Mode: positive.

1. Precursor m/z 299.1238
87.0438:174[C4H7O2+] 108.0443:141[C6H6NO+] 148.0739:253 150.0913:165[C9H12NO+] 160.0412:187 160.0761:141[C10H10NO+] 166.0860:183[C9H12NO2+] 175.0858:191[C10H11N2O+] 176.0702:237[C10H10NO2+] 178.0857:534[C10H12NO2+] 194.0802:999[C10H12NO3+] 195.0842:171 196.0947:136 202.0860:189[C12H12NO2+] 204.0634:213 206.0811:136[C11H12NO3+] 209.0885:128 221.0903:181 222.0748:611[C11H12NO4+] 236.0901:159[C12H14NO4+] 246.0753:280[C13H12NO4+] 264.0861:232[C13H14NO5+]
Annotation: Ion formula probably C13H19N2O6+. Eluted at 2.0 min.

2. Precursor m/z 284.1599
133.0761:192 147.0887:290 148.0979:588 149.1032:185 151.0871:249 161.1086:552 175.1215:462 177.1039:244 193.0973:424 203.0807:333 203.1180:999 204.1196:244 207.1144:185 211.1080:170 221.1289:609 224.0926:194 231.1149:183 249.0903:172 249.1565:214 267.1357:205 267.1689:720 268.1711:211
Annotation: Losses from the precursor: C3H9NO2 to 193.0973. Fragments with one fitting formula: 133.0761 C8H9N2+. Eluted at 2.0 min.

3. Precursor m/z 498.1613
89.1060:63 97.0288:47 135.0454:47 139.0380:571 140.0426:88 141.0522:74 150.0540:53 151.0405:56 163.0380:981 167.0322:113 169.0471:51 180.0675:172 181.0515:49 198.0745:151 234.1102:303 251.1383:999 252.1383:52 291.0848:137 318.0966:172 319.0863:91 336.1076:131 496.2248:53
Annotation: Losses from the precursor: C6H10O5 to 336.1076, C6H12O6 to 318.0966. Eluted at 2.0 min.

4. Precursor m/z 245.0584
86.0074:102 96.0397:120 97.0106:87[C5H5S+] 114.0390:181 115.0393:99[C5H7O3+] 134.0997:68 142.0315:999[C6H8NOS+] 143.0353:114 143.0777:82 144.0329:67 145.0849:95[C7H13O3+] 147.0651:73[C6H11O4+] 149.0685:78 149.1413:102 154.0759:77 159.0785:70 159.0977:190 164.0423:73 165.0512:80 176.0864:70 182.0730:70 202.1251:67
Annotation: Ion formula probably C9H13N2O4S+. Eluted at 2.1 min.

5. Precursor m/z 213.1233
108.0672:196[C6H8N2+•] 119.0607:118[C7H7N2+] 120.0672:171[C7H8N2+•] 121.0745:136 122.0832:515[C7H10N2+•] 123.0903:699 125.0716:122[C6H9N2O+] 132.0688:171[C8H8N2+•] 133.0753:326[C8H9N2+] 134.0821:466 135.0899:999 136.0944:107 139.0868:143[C7H11N2O+] 144.0683:106[C9H8N2+•] 147.0905:520[C9H11N2+] 148.0964:118 149.1064:915[C9H13N2+] 151.0844:159 159.0925:135 177.1016:461[C10H13N2O+] 195.1112:100 213.1201:141
Annotation: Likely formula C10H16N2O3 ([M+H]+, ion C10H17N2O3+). Eluted at 2.3 min.
Candidates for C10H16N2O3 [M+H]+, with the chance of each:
  4-(5,6-dimethylpyrazin-2-yl)butane-1,2,3-triol, Cc1ncc(CC(O)C(O)CO)nc1C (13%)
  Cc1cnc(C)c(CC(O)C(O)CO)n1 (in silico) (6%)
  Cc1cnc(CC(O)C(O)CO)c(C)n1 (in silico) (3%)
  something else (78%)

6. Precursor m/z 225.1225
91.9427:59 96.9413:72 107.0580:91 109.0477:65 118.0545:83 119.0712:64 121.0729:67 132.0664:75 133.0728:66 134.0919:72 139.0630:99 144.0813:66[C10H10N+] 147.0899:123 152.0474:79 159.0884:68 161.1078:999[C10H13N2+] 161.1387:61 162.1110:213 164.0889:81 177.1398:80 207.1116:293[C11H15N2O2+] 208.1130:96
Annotation: Ion formula probably C11H17N2O3+. Eluted at 2.3 min.

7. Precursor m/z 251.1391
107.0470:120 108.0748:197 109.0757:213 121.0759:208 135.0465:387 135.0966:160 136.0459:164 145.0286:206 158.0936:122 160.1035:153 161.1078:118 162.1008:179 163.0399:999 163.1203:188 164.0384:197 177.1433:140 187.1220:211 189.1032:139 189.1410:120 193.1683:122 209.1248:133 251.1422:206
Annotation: Ion formula probably C13H19N2O3+. Eluted at 2.4 min.

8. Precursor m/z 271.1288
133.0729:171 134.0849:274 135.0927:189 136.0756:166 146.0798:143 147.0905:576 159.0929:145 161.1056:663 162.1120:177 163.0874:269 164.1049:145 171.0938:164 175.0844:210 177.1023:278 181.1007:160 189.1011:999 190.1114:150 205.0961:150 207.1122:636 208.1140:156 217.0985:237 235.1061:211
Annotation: Losses from the precursor: CH2O2 + H2O to 207.1122. Fragments with one fitting formula: 136.0756 C8H10NO+. Eluted at 2.4 min.

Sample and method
Sample origin: Solanum tuberosum
MS platform: maXis Impact
Study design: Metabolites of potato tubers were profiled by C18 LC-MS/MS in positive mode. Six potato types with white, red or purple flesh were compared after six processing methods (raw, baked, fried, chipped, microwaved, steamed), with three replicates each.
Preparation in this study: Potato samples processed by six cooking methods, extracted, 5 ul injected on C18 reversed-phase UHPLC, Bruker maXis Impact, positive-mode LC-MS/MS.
This injection: treatment: Fries; flesh color: Purple; strain: Purple Majesty; method: C18 reversed-phase, positive polarity, maXis Impact; material: potato tuber
Data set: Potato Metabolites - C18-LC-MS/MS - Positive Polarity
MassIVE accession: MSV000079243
